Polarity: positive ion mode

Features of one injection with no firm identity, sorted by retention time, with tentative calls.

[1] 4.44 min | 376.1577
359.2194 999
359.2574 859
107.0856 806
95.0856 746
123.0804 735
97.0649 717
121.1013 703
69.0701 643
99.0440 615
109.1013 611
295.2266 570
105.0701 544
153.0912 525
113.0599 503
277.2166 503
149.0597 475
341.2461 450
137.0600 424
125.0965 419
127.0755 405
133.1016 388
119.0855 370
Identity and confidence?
By mass alone: 153.0912 C9H13O2+, 137.0600 C8H9O2+, 133.1016 C10H13+, 127.0755 C7H11O2+, 125.0965 C8H13O+, 123.0804 C8H11O+, 121.1013 C9H13+, 119.0855 C9H11+, 113.0599 C6H9O2+, 109.1013 C8H13+, 107.0856 C8H11+, 105.0701 C8H9+, 99.0440 C5H7O2+, 97.0649 C6H9O+, 95.0856 C7H11+, 69.0701 C5H9+. No confident formula. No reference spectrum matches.

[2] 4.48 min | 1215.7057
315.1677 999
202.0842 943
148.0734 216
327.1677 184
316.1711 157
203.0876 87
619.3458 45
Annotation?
Ion formula probably C66H96N8NaO12+. Likely class: Tetrapyrroles and derivatives.
Structure candidates for C33H48N4O6 [2M+Na]+, most likely first: Stercobilinogen, CCC1C(=O)NC(Cc2[nH]c(Cc3[nH]c(CC4NC(=O)C(C)C4CC)c(C)c3CCC(=O)O)c(CCC(=O)O)c2C)C1C: 0.30; other: 0.70
Fragment ions: 148.0734 C7H11NNaO+

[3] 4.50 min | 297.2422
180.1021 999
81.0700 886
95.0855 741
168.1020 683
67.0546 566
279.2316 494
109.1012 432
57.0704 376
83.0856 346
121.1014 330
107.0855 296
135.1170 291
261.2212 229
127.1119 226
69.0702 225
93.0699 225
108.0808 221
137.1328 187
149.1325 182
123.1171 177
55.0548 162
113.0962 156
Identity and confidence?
The ion is C18H33O3+.
Fragment ions: 279.2316 C18H31O2+ (loss of H2O); 261.2212 C18H29O+ (loss of 2 H2O); 149.1325 C11H17+ (loss of C7H16O3); 137.1328 C10H17+ (loss of C8H16O3); 135.1170 C10H15+ (loss of C8H18O3); 127.1119 C8H15O+ (loss of C10H18O2); 123.1171 C9H15+ (loss of C9H18O3); 121.1014 C9H13+ (loss of C9H20O3); 113.0962 C7H13O+ (loss of C11H20O2); 109.1012 C8H13+ (loss of C10H20O3); 107.0855 C8H11+ (loss of C10H22O3); 95.0855 C7H11+; 93.0699 C7H9+; 83.0856 C6H11+; 81.0700 C6H9+; 69.0702 C5H9+; 67.0546 C5H7+; 57.0704 C4H9+; 55.0548 C4H7+

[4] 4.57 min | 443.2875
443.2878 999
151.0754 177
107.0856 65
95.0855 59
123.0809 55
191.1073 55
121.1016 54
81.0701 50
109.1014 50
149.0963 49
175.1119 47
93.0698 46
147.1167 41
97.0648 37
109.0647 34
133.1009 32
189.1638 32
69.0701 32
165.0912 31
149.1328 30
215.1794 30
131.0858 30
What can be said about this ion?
Ion C24H40N2NaO4+, likely [M+Na]+ of C24H40N2O4; structure open. This ion alone may not settle the call.
Fragment ions: 443.2878 C24H40N2NaO4+ (precursor); 215.1794 C16H23+; 191.1073 C12H15O2+; 189.1638 C14H21+; 175.1119 C12H15O+; 165.0912 C10H13O2+; 151.0754 C9H11O2+; 149.1328 C11H17+; 149.0963 C10H13O+; 147.1167 C11H15+; 133.1009 C10H13+; 131.0858 C10H11+; 123.0809 C8H11O+; 121.1016 C9H13+; 109.1014 C8H13+; 109.0647 C7H9O+; 107.0856 C8H11+; 97.0648 C6H9O+; 95.0855 C7H11+; 93.0698 C7H9+; 81.0701 C6H9+; 69.0701 C5H9+

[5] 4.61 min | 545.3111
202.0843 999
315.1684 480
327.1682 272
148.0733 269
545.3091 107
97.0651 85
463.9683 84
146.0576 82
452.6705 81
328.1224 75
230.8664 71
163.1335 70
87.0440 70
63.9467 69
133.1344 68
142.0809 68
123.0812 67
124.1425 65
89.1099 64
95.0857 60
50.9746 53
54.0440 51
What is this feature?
By mass alone: 163.1335 C8H19O3+, 97.0651 C6H9O+, 95.0857 C7H11+, 87.0440 C4H7O2+. No confident formula. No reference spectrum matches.

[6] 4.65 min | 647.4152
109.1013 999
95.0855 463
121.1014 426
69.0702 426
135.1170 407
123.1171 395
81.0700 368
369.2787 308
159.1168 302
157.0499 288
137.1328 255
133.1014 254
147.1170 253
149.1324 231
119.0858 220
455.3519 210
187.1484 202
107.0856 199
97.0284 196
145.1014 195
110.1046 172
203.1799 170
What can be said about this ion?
Ion C37H59O9+, likely [M+H]+ of C37H58O9; structure open.
Fragment ions: 455.3519 C30H47O3+ (loss of C7H12O6); 369.2787 C25H37O2+; 203.1799 C15H23+; 187.1484 C14H19+; 159.1168 C12H15+; 157.0499 C7H9O4+; 149.1324 C11H17+; 147.1170 C11H15+; 145.1014 C11H13+; 137.1328 C10H17+; 135.1170 C10H15+; 133.1014 C10H13+; 123.1171 C9H15+; 121.1014 C9H13+; 119.0858 C9H11+; 109.1013 C8H13+; 107.0856 C8H11+; 97.0284 C5H5O2+; 95.0855 C7H11+; 81.0700 C6H9+; 69.0702 C5H9+

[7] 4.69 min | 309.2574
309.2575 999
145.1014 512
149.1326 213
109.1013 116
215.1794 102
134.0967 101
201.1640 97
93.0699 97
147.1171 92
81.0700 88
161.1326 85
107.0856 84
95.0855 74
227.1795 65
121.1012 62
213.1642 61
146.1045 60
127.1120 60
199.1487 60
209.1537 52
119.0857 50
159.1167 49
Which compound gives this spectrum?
Ion formula probably C23H33+.
Fragment ions: 309.2575 C23H33+ (precursor); 227.1795 C17H23+ (loss of C6H10); 215.1794 C16H23+ (loss of C7H10); 213.1642 C16H21+ (loss of C7H12); 201.1640 C15H21+ (loss of C8H12); 199.1487 C15H19+ (loss of C8H14); 161.1326 C12H17+ (loss of C11H16); 159.1167 C12H15+ (loss of C11H18); 149.1326 C11H17+ (loss of C12H16); 147.1171 C11H15+ (loss of C12H18); 145.1014 C11H13+ (loss of C12H20); 121.1012 C9H13+ (loss of C14H20); 119.0857 C9H11+ (loss of C14H22); 109.1013 C8H13+; 107.0856 C8H11+; 95.0855 C7H11+; 93.0699 C7H9+; 81.0700 C6H9+

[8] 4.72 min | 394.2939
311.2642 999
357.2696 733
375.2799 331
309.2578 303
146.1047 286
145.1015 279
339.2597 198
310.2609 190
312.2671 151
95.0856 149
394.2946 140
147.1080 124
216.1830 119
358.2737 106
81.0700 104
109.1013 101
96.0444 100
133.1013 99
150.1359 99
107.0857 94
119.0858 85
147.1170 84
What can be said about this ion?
By mass alone: 147.1170 C11H15+, 145.1015 C11H13+, 133.1013 C10H13+, 119.0858 C9H11+, 109.1013 C8H13+, 107.0857 C8H11+, 96.0444 C5H6NO+, 95.0856 C7H11+, 81.0700 C6H9+. No confident formula. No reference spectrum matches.

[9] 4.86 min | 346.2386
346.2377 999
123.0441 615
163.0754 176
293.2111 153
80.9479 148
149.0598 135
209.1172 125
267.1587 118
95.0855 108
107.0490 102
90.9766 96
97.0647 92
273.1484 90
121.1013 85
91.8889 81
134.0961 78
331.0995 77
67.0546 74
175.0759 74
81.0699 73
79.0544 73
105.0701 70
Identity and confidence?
Ion C21H32NO3+, likely [M+H]+ of C21H31NO3; structure open. This scan alone may not settle the call.
Structure candidates for C21H31NO3 [M+H]+, most likely first: CC(C)CNC(=O)C=CC=CCCCCCCc1ccc(O)c(O)c1 (in silico): 0.14; other: 0.86
Fragment ions: 346.2377 C21H32NO3+ (precursor); 293.2111 C18H29O3+ (loss of C3H3N); 273.1484 C17H21O3+ (loss of C4H11N); 209.1172 C12H17O3+ (loss of C9H15N); 175.0759 C11H11O2+ (loss of C10H21NO); 163.0754 C10H11O2+ (loss of C11H21NO); 149.0598 C9H9O2+ (loss of C12H23NO); 134.0961 C9H12N+; 123.0441 C7H7O2+; 121.1013 C9H13+; 107.0490 C7H7O+; 105.0701 C8H9+; 97.0647 C6H9O+; 95.0855 C7H11+; 81.0699 C6H9+; 79.0544 C6H7+; 67.0546 C5H7+

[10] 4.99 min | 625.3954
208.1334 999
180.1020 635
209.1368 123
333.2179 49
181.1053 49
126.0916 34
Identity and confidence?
Candidate ion formulas, none certain: C35H53N4O6+ (score 0.15, explains 96%). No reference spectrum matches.

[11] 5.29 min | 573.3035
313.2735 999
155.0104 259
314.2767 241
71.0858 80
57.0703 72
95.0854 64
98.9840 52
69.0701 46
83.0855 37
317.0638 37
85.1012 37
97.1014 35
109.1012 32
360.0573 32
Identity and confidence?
Probably LPI 16:0, C25H49O12P, as [M+H]+.
Fragment ions: 313.2735 C19H37O3+; 155.0104 C3H8O5P+; 98.9840 H4O4P+; 95.0854 C7H11+; 71.0858 C5H11+; 69.0701 C5H9+; 57.0703 C4H9+

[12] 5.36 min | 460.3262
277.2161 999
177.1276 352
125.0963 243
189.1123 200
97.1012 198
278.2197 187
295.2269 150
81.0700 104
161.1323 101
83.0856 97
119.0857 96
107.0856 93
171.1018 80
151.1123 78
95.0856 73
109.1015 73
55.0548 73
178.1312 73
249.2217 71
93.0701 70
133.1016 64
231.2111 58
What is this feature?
By mass alone: 171.1018 C9H15O3+, 161.1323 C12H17+, 151.1123 C10H15O+, 133.1016 C10H13+, 125.0963 C8H13O+, 119.0857 C9H11+, 109.1015 C8H13+, 107.0856 C8H11+, 97.1012 C7H13+, 95.0856 C7H11+, 93.0701 C7H9+, 83.0856 C6H11+, 81.0700 C6H9+, 55.0548 C4H7+. No confident formula. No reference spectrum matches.

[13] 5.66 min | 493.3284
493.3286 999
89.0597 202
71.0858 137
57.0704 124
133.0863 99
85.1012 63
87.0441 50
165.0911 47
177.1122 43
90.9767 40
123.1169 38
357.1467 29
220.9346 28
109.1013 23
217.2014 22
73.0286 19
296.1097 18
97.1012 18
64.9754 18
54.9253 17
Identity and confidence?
Ion C30H46NaO4+, likely [M+Na]+ of C30H46O4; structure open. This scan alone may not settle the call.
Structure candidates for C30H46O4 [M+Na]+, most likely first: enoxolone, CC1(C(=O)O)CCC2(C)CCC3(C)C(=CC(=O)C4C5(C)CCC(O)C(C)(C)C5CCC43C)C2C1: 0.25; 7-Oxo-ganoderic acid Z, CC(=CCCC(C)C1CCC2(C)C3=C(CCC12C)C1(C)CCC(O)C(C)(C)C1CC3=O)C(=O)O: 0.14; C=C(C)C1CCC2(C(=O)O)CCC3(C)C(CCC4C5(C)CCC(=O)C(C)(C)C5C(O)CC43C)C12: 0.05; other: 0.56
Fragment ions: 493.3286 C30H46NaO4+ (precursor); 165.0911 C10H13O2+; 123.1169 C9H15+; 109.1013 C8H13+; 97.1012 C7H13+; 87.0441 C4H7O2+; 85.1012 C6H13+; 73.0286 C3H5O2+; 71.0858 C5H11+; 57.0704 C4H9+

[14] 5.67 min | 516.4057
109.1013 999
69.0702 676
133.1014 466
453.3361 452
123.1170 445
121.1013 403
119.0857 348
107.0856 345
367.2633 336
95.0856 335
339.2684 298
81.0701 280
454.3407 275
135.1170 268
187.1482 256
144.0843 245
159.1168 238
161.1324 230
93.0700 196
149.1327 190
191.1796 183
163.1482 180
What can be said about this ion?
Ion C32H54NO4+, likely [M+NH4]+ of C32H50O4; structure open.
Fragment ions: 453.3361 C30H45O3+ (loss of C2H9NO); 339.2684 C24H35O+ (loss of C8H19NO3); 191.1796 C14H23+; 187.1482 C14H19+; 163.1482 C12H19+; 161.1324 C12H17+; 159.1168 C12H15+; 149.1327 C11H17+; 135.1170 C10H15+; 133.1014 C10H13+; 123.1170 C9H15+; 121.1013 C9H13+; 119.0857 C9H11+; 109.1013 C8H13+; 107.0856 C8H11+; 95.0856 C7H11+; 93.0700 C7H9+; 81.0701 C6H9+; 69.0702 C5H9+

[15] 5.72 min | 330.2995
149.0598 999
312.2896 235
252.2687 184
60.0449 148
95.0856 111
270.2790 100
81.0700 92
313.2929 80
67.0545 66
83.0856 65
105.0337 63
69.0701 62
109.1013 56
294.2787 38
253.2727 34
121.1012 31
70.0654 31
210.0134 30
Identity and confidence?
The ion is C19H40NO3+.

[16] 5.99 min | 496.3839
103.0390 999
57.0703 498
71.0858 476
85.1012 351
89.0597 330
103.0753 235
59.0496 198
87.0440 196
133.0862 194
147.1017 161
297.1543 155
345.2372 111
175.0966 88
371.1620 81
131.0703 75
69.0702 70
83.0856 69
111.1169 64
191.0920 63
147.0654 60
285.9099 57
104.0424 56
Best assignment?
Tentatively CCCCCCCCCCCCCOCCOCCOCCOCCOCCOCC(=O)O or a related isomer (C25H50O8, [M+NH4]+). Likely class: Carboxylic acids and derivatives.
Structure candidates for C25H50O8 [M+NH4]+, most likely first: CCCCCCCCCCCCCOCCOCCOCCOCCOCCOCC(=O)O: 0.58; other: 0.42
Fragment ions: 297.1543 C12H25O8+ (loss of C13H29N); 191.0920 C8H15O5+; 175.0966 C8H15O4+; 147.1017 C7H15O3+; 147.0654 C6H11O4+; 133.0862 C6H13O3+; 131.0703 C6H11O3+; 111.1169 C8H15+; 103.0753 C5H11O2+; 103.0390 C4H7O3+; 89.0597 C4H9O2+; 87.0440 C4H7O2+; 85.1012 C6H13+; 83.0856 C6H11+; 71.0858 C5H11+; 69.0702 C5H9+; 59.0496 C3H7O+; 57.0703 C4H9+

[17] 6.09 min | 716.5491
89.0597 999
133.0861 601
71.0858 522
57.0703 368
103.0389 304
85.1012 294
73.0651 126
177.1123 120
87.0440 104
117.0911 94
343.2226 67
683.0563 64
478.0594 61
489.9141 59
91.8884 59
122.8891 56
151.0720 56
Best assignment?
Tentatively CCCCCCCCCCCCCCOCCOCCOCCOCCOCCOCCOCCOCCOCCOCCOCCO or a related isomer (C36H74O12, [M+NH4]+). Likely class: Organooxygen compounds.
Structure candidates for C36H74O12 [M+NH4]+, most likely first: CCCCCCCCCCCCCCOCCOCCOCCOCCOCCOCCOCCOCCOCCOCCOCCO: 0.55; other: 0.45
Fragment ions: 177.1123 C8H17O4+; 133.0861 C6H13O3+; 117.0911 C6H13O2+; 103.0389 C4H7O3+; 89.0597 C4H9O2+; 87.0440 C4H7O2+; 85.1012 C6H13+; 73.0651 C4H9O+; 71.0858 C5H11+; 57.0703 C4H9+

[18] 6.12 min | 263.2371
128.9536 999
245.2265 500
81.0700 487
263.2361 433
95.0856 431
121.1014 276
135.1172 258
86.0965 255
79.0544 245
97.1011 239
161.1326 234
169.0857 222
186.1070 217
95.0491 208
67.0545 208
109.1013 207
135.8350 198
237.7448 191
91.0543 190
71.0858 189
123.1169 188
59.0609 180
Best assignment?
Losses from the precursor: H2O to 245.2265. By mass alone: 161.1326 C12H17+, 135.1172 C10H15+, 123.1169 C9H15+, 121.1014 C9H13+, 109.1013 C8H13+, 97.1011 C7H13+, 95.0856 C7H11+, 95.0491 C6H7O+, 91.0543 C7H7+, 81.0700 C6H9+, 79.0544 C6H7+, 71.0858 C5H11+, 67.0545 C5H7+, 59.0609 C2H7N2+. Often a marker: 91.0543 (benzyl or tropylium); isomers are possible. No confident formula. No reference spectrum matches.

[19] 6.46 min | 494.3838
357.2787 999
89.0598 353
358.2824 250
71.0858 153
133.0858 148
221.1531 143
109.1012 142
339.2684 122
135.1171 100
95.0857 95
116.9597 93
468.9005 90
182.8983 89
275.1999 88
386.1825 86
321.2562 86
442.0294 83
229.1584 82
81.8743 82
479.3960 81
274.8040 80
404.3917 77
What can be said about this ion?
Ion formula probably C29H52NO5+. This scan alone may not settle the call. Much of the strong signal is not assigned to this ion.

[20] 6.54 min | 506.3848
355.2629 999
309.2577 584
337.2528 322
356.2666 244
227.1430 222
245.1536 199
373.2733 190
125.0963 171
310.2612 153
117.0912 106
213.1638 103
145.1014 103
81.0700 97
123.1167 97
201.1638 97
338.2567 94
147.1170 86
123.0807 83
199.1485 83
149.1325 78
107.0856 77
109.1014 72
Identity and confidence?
Ion formula probably C30H52NO5+. Much of the strong signal is not assigned to this ion.

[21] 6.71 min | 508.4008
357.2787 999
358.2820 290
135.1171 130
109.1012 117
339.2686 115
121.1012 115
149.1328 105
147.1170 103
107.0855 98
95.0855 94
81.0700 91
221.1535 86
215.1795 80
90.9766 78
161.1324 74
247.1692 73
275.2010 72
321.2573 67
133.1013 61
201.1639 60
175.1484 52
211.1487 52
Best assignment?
Ion C30H54NO5+, likely [M+NH4]+ of C30H50O5; structure open. Much of the strong signal is not assigned to this ion.

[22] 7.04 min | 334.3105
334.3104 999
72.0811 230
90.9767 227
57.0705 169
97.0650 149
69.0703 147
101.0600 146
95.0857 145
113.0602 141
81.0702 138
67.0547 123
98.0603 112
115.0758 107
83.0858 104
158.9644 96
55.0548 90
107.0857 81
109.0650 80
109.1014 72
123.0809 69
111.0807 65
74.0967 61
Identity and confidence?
The ion is C22H40NO+. This scan alone may not settle the call.
Fragment ions: 334.3104 C22H40NO+ (precursor); 123.0809 C8H11O+; 111.0807 C7H11O+; 109.1014 C8H13+; 109.0650 C7H9O+; 107.0857 C8H11+; 98.0603 C5H8NO+; 97.0650 C6H9O+; 95.0857 C7H11+; 83.0858 C6H11+; 81.0702 C6H9+; 74.0967 C4H12N+; 72.0811 C4H10N+; 69.0703 C5H9+; 67.0547 C5H7+; 57.0705 C4H9+; 55.0548 C4H7+

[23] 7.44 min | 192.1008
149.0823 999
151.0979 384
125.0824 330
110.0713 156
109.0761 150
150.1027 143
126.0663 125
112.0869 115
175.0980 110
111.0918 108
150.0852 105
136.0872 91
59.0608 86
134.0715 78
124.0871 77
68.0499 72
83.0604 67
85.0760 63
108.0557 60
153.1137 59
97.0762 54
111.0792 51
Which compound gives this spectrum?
By mass alone: 151.0979 C7H11N4+, 150.1027 C8H12N3+, 149.0823 C7H9N4+, 136.0872 C7H10N3+, 134.0715 C7H8N3+, 126.0663 C5H8N3O+, 125.0824 C5H9N4+, 124.0871 C6H10N3+, 112.0869 C5H10N3+, 111.0918 C6H11N2+, 97.0762 C5H9N2+, 85.0760 C4H9N2+, 83.0604 C4H7N2+, 68.0499 C4H6N+, 59.0608 C2H7N2+. No confident formula. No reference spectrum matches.
